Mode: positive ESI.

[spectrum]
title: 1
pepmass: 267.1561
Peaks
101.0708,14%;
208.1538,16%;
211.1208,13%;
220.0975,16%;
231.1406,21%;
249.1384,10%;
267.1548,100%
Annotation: Ion formula probably C13H24NaO4+. A better scan would help confirm this. Eluted at 9.6 min.

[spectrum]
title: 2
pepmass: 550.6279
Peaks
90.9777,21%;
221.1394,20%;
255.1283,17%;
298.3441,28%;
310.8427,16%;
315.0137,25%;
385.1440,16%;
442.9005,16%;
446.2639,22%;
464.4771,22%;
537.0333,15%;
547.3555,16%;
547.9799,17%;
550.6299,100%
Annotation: Ion formula probably C38H80N+. Much of the strong signal is not assigned to this ion. Eluted at 9.9 min.

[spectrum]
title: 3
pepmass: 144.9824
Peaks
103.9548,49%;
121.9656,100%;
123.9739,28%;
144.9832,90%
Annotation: Likely inorganic or metal-containing ion. (p = 0.80). Eluted at 9.5 min.

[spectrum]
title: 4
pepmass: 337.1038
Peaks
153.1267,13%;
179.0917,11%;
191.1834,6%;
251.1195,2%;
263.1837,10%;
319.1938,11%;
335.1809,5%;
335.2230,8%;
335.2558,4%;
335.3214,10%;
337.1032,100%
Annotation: Ion formula probably C18H18NaO5+. This ion alone may not settle the call. Eluted at 9.0 min.

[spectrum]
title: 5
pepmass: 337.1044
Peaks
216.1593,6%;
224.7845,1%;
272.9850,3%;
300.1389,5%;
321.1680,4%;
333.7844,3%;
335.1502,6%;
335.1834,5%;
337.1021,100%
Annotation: Ion formula probably C18H18NaO5+. This ion alone may not settle the call. Eluted at 9.6 min.

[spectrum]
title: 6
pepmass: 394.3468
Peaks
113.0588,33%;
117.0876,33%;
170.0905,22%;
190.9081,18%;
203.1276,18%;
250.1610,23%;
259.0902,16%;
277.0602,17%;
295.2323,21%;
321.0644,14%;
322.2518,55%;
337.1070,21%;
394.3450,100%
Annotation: Ion formula probably C28H44N+. A better scan would help confirm this. Eluted at 9.0 min.

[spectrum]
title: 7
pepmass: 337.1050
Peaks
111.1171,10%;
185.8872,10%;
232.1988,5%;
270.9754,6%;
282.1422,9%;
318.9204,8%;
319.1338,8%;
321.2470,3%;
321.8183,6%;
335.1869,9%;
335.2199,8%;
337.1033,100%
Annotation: Ion formula probably C18H18NaO5+. This ion alone may not settle the call. Eluted at 9.0 min.

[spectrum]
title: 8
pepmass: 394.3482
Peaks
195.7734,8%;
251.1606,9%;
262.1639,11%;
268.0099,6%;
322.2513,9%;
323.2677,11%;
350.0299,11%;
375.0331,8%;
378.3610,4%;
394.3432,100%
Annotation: Ion formula probably C28H44N+. A better scan would help confirm this. Eluted at 9.0 min.

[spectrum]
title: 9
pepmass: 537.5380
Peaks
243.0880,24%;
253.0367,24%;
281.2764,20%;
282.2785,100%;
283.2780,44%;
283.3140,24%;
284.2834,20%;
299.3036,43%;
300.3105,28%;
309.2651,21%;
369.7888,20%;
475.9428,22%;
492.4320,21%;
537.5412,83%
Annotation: Ion formula probably C34H69N2O2+. Eluted at 8.8 min.

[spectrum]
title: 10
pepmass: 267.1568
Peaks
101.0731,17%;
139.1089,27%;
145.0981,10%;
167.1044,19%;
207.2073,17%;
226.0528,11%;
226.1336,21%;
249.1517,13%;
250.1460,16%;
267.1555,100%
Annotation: The ion is C13H24NaO4+. A better scan would help confirm this. Eluted at 8.8 min.

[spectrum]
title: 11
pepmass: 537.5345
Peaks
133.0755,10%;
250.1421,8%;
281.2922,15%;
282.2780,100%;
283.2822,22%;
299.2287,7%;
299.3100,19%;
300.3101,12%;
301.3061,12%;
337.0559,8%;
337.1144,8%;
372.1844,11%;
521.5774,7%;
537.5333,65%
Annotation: Tentatively N-[2-(hexadecanoylamino)ethyl]hexadecanamide, CCCCCCCCCCCCCCCC(=O)NCCNC(=O)CCCCCCCCCCCCCCC or a related isomer (C34H68N2O2, [M+H]+). Class: Fatty Acyls. A better scan would help confirm this. (p = 0.59). Eluted at 8.9 min.
Peaks:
281.2922: C18H37N2+
282.2780: C18H36NO+
537.5333: C34H69N2O2+ (precursor)
Ranked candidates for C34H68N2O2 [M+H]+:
59% N-[2-(hexadecanoylamino)ethyl]hexadecanamide, CCCCCCCCCCCCCCCC(=O)NCCNC(=O)CCCCCCCCCCCCCCC
41% other

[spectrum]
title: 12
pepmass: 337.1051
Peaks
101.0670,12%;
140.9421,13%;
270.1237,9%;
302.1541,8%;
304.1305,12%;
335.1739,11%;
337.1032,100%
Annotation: The ion is C18H18NaO5+. This ion alone may not settle the call. Eluted at 9.1 min.

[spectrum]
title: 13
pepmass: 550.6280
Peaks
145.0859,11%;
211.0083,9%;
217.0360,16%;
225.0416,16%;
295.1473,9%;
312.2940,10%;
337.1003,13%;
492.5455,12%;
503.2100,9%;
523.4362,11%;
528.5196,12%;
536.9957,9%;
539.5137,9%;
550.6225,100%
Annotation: Ion formula probably C38H80N+. Eluted at 9.7 min.

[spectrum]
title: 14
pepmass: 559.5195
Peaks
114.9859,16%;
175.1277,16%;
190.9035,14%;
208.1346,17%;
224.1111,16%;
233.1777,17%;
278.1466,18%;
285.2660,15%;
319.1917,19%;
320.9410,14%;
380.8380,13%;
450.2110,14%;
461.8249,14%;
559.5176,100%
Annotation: Ion formula probably C34H68N2NaO2+. This ion alone may not settle the call. Eluted at 8.8 min.

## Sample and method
Organism or sample type: Homo sapiens
MS platform: maXis
This injection: method: reverse phase C18, positive ESI, Maxis Impact II; clinical group: healthy; time: Week 8; material: skin swab, lower back
Dataset: Lululemon clothes study
Tags: clothes, beauty
MassIVE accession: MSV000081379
